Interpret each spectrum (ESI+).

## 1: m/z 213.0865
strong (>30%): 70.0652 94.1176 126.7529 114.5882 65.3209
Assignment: Ion formula probably C9H13N2O4+. A better scan would help confirm this. Much of the strong signal is not assigned to this ion. The spectrum may be mixed. Eluted at 7.3 min. CE 50.

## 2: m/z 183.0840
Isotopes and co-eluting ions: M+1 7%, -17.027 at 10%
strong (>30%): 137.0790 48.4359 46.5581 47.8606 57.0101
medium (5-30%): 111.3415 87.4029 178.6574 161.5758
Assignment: The ion is C9H12NO3+. What was isolated is the M+1 isotope of that ion. Eluted at 7.5 min. CE 50.

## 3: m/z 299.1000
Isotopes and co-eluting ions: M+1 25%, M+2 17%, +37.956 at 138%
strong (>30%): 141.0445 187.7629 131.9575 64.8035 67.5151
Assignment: The ion is C11H20KN2O5+. Another ion of the same compound would help confirm this. Much of the strong signal is not assigned to this ion. Eluted at 7.7 min. CE 50.

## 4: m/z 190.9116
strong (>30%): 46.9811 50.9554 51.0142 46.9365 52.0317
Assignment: Likely inorganic or metal-containing ion. (p = 0.65). Eluted at 7.8 min. CE 50.

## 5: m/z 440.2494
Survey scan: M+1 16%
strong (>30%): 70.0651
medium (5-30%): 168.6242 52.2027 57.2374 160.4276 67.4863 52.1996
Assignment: The ion is C20H34N5O6+. A better scan would help confirm this. Much of the strong signal is not assigned to this ion. Eluted at 7.9 min. CE 50.

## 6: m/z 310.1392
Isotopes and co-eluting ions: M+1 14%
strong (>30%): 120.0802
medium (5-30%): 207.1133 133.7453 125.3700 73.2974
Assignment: Ion formula probably C14H20N3O5+. (p = 0.87). Eluted at 8.2 min. CE 50.
Peak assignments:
  m/z 207.1133 C11H15N2O2+
  m/z 120.0802 C8H10N+
Chance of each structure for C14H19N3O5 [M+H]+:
  Ser-Phe-Gly, NC(CO)C(=O)NC(Cc1ccccc1)C(=O)NCC(=O)O, p=13%
  none of these, p=87%

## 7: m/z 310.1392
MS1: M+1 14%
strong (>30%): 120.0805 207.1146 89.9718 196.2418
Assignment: Likely formula C14H19N3O5 ([M+H]+, ion C14H20N3O5+). Eluted at 8.3 min. CE 50.

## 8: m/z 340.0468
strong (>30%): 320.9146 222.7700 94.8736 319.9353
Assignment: Likely inorganic or metal-containing ion. (p = 0.65). Eluted at 8.4 min. CE 50.

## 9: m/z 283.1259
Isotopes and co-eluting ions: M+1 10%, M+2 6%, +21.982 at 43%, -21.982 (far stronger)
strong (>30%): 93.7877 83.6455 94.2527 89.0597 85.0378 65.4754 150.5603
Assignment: The ion is C11H20N2NaO5+. Another ion of the same compound would help confirm this. Much of the strong signal is not assigned to this ion. Eluted at 8.7 min. CE 50.

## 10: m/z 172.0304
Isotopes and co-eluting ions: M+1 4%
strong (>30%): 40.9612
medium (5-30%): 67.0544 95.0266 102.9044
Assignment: Likely inorganic or metal-containing ion. (p = 0.65). Eluted at 9.1 min. CE 50.

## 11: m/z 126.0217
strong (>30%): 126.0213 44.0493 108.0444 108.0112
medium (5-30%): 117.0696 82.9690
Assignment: Likely Taurine, NCCS(=O)(=O)O (C2H7NO3S, [M+H]+). Class: Organic sulfonic acids and derivatives. A better scan would help confirm this. (p = 0.83). Eluted at 9.1 min. CE 50.
Peak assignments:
  m/z 126.0213 precursor
  m/z 108.0112 C2H6NO2S+ loss of H2O
  m/z 44.0493 C2H6N+ loss of H2O3S
Chance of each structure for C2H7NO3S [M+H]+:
  Taurine, NCCS(=O)(=O)O, p=83%
  none of these, p=17%

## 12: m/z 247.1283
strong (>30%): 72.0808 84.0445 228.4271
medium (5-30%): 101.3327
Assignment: Likely formula C10H18N2O5 ([M+H]+, ion C10H19N2O5+). Class: Carboxylic acids and derivatives. (p = 0.99). Eluted at 9.6 min. CE 50.
Peak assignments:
  m/z 84.0445 C4H6NO+
  m/z 72.0808 C4H10N+
Chance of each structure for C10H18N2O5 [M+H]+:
  gamma-glutamylvaline, CC(C)C(NC(=O)CCC(N)C(=O)O)C(=O)O, p=29%
  H-glu-val-oh, CC(C)C(NC(=O)C(N)CCC(=O)O)C(=O)O, p=11%
  none of these, p=60%

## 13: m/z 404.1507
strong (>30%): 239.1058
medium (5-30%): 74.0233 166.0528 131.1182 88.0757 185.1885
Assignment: Small ions: 88.0757 C4H10NO+, 74.0233 C2H4NO2+. No formula scored well. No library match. Eluted at 9.7 min. CE 50.

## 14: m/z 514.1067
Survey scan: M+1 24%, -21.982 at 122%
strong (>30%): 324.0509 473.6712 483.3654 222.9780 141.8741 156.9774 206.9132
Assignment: Likely inorganic or metal-containing ion. (p = 0.65). Eluted at 10.0 min. CE 50.

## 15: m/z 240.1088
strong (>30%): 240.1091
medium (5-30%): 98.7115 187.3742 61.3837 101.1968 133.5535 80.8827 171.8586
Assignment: The ion is C8H19N2O4S+. What was isolated is the M+1 isotope of that ion. The spectrum may be mixed. Eluted at 10.2 min. CE 50.

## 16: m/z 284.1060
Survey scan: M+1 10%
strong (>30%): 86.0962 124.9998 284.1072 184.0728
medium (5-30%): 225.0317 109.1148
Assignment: Mass differences fit C3H9N to 225.0317. Small ions: 86.0962 C5H12N+. No formula scored well. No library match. Eluted at 10.3 min. CE 50.

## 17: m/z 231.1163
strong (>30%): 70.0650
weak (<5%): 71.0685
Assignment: [M+H]+ of C9H15N3O4; a weak lead is prolylasparagine, NC(=O)CC(NC(=O)C1CCCN1)C(=O)O or something close to it. What was isolated is the M+1 isotope of that ion. (p = 0.63) The spectrum may be mixed. Eluted at 10.6 min. CE 50.

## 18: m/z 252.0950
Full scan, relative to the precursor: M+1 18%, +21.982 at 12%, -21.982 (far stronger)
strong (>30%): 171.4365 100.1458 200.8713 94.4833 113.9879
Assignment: The ion is C9H15N3NaO4+. Another ion of the same compound would help confirm this. Much of the strong signal is not assigned to this ion. Eluted at 10.6 min. CE 50.

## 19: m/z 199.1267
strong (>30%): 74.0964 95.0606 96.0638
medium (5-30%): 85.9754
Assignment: [M+H]+ of C9H15N3O2; best candidate, uncertain: Hercynine, C[N+](C)(C)C(Cc1cnc[nH]1)C(=O)[O-]. Class: Carboxylic acids and derivatives. What was isolated is the M+1 isotope of that ion. (p = 0.65) The spectrum may be mixed. Eluted at 10.7 min. CE 50.

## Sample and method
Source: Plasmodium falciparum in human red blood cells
Acquired on: Thermo Orbitrap Exploris 240
Treatment: vehicle (DMSO)
Health: infected
Strain: PfD7-GFP
Material: red blood cells
Time: 8 h
Sample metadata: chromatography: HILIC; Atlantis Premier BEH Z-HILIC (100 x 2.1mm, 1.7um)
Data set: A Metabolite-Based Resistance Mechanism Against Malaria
